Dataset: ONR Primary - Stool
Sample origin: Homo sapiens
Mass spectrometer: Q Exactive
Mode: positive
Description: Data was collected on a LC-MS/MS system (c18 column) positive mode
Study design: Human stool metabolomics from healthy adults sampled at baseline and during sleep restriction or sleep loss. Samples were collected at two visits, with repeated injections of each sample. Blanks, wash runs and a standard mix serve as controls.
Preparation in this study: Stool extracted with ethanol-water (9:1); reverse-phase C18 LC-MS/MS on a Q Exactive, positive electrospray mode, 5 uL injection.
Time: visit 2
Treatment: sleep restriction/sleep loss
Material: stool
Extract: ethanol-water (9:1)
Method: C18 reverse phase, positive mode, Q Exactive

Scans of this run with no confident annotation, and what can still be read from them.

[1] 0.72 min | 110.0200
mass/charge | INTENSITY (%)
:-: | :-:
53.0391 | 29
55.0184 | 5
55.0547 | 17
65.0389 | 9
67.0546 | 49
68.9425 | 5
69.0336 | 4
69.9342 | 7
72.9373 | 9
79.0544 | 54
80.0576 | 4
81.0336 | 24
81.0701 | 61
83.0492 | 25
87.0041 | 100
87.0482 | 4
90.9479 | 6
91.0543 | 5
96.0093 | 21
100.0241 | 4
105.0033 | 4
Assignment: Reads as magnesium adduct ion (MgC2H4N3O+). This scan alone may not settle the call. (p = 0.90)

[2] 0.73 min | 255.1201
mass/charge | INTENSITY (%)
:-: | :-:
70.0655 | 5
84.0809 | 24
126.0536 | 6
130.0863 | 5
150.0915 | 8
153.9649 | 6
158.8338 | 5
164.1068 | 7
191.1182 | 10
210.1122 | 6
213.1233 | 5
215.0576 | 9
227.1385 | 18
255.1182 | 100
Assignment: Fragments with one fitting formula: 164.1068 C10H14NO+, 150.0915 C9H12NO+, 130.0863 C6H12NO2+, 84.0809 C5H10N+, 70.0655 C4H8N+. Possible markers: 84.0809 (lysine or pipecolate immonium), 70.0655 (proline immonium).

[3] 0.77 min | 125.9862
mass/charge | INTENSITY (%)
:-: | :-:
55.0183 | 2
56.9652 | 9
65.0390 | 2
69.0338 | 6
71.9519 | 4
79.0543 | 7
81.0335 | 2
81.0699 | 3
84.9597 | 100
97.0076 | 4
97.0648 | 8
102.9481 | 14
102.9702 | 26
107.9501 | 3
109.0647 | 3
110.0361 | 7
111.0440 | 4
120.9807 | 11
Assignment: Reads as inorganic or metal-containing ion. (p = 0.80)

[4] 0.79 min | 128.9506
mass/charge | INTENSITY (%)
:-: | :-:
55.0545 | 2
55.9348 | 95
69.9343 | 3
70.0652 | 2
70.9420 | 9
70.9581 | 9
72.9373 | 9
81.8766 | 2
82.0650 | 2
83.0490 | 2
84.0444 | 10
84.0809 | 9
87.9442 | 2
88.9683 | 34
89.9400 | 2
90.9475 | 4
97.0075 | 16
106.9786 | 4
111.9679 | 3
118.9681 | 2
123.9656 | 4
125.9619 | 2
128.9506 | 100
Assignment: Reads as inorganic or metal-containing ion. (p = 0.80)

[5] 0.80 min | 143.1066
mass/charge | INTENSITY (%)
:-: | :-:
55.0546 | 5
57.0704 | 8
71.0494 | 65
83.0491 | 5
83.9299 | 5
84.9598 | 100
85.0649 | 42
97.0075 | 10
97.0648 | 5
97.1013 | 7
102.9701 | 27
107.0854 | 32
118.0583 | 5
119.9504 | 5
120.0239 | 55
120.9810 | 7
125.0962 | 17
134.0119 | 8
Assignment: Composition C8H15O2+; not identified further.

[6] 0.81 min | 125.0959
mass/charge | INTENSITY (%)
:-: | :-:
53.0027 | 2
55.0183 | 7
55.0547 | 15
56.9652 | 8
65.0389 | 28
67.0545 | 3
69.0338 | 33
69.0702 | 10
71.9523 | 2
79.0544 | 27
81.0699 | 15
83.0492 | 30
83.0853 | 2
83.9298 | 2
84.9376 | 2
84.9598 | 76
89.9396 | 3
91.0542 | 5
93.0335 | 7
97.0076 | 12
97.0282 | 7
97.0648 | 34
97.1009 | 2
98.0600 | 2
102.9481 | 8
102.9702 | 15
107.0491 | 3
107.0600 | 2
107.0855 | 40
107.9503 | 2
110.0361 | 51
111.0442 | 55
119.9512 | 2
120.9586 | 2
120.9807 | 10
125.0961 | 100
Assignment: Ion formula probably C8H13O+.

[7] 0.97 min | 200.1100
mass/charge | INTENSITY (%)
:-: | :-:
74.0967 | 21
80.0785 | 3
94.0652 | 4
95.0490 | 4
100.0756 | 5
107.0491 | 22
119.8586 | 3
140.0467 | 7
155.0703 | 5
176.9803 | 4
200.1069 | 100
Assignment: Fragments with one fitting formula: 100.0756 C5H10NO+, 95.0490 C6H7O+, 94.0652 C6H8N+, 74.0967 C4H12N+.

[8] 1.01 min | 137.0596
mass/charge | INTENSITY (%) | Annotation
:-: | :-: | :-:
55.0183 | 3 | C3H3O+
67.0547 | 6 | C5H7+
79.0544 | 14 | C6H7+
81.0339 | 4 | C5H5O+
81.0699 | 22 | C6H9+
91.0541 | 14 | C7H7+
93.0699 | 6 | C7H9+
95.0491 | 7 | C6H7O+
95.0857 | 7 | 
109.0648 | 19 | C7H9O+
114.9708 | 23 | 
119.0500 | 4 | C8H7O+
122.0361 | 18 | C7H6O2+•
137.0595 | 100 | precursor
Assignment: Composition C8H9O2+; not identified further. (p = 1.00)

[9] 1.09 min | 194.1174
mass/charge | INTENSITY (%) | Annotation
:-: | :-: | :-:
58.0655 | 19 | C3H8N+
107.0492 | 5 | C7H7O+
135.0439 | 64 | C8H7O2+
147.8845 | 1 | 
149.0602 | 2 | 
149.0956 | 1 | 
161.0286 | 1 | 
194.1173 | 100 | precursor
Assignment: Likely formula C11H16NO2 ([M]+, ion C11H16NO2+). (p = 0.88).
Chance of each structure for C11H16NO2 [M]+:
- (4-carboxyphenyl)methyl-trimethylazanium, C[N+](C)(C)Cc1ccc(C(=O)O)cc1, p=0.54
- (3-carboxyphenyl)methyl-trimethylazanium, C[N+](C)(C)Cc1cccc(C(=O)O)c1, p=0.06
- something else, p=0.40

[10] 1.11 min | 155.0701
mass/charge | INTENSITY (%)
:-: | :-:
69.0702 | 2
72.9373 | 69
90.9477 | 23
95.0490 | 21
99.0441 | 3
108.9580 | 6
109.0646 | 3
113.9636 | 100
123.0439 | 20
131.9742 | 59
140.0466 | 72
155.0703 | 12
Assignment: Likely formula C8H10O3 ([M+H]+, ion C8H11O3+). Much of the strong signal is not assigned to this ion.

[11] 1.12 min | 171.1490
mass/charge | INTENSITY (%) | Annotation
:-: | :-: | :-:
72.0446 | 67 | C3H6NO+
83.0854 | 12 | C6H11+
89.0709 | 83 | C3H9N2O+
89.9398 | 8 | 
107.9502 | 20 | 
125.9616 | 8 | 
130.9661 | 36 | 
148.9771 | 69 | 
154.0850 | 7 | 
171.1490 | 100 | precursor
Assignment: [M+H]+ of C9H18N2O; best candidate, uncertain: 3-Cyclohexyl-1,1-dimethylurea, CN(C)C(=O)NC1CCCCC1. (p = 0.60).
Chance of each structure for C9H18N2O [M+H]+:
- 3-Cyclohexyl-1,1-dimethylurea, CN(C)C(=O)NC1CCCCC1, p=0.60
- something else, p=0.40

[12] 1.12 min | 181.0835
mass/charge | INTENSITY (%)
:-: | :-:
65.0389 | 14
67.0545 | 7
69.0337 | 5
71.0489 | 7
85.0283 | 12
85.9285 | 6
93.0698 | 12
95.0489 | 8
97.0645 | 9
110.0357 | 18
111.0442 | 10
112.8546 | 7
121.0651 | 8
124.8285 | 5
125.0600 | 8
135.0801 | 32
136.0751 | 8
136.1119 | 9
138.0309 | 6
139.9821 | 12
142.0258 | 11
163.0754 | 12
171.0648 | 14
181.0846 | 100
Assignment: Fragments with one fitting formula: 136.0751 C8H10NO+, 125.0600 C7H9O2+, 111.0442 C6H7O2+, 97.0645 C6H9O+, 85.0283 C4H5O2+, 71.0489 C4H7O+, 69.0337 C4H5O+, 67.0545 C5H7+. Possible markers: 136.0751 (tyrosine immonium).

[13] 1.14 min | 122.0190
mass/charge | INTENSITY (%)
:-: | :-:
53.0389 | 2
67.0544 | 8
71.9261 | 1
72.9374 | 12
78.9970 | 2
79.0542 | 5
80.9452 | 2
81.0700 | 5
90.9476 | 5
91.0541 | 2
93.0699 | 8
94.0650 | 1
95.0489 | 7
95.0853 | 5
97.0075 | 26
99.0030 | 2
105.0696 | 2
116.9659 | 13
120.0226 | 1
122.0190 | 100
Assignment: No annotation.

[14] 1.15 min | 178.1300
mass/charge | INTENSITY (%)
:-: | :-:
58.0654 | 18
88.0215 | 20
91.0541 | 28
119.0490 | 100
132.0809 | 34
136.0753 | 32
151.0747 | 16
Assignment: Fragments with one fitting formula: 58.0654 C3H8N+.

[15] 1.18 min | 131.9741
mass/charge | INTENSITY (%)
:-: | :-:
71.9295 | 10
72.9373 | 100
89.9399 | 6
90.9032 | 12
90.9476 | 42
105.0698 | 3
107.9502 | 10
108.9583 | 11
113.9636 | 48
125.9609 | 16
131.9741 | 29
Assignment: Reads as inorganic or metal-containing ion. (p = 0.80)
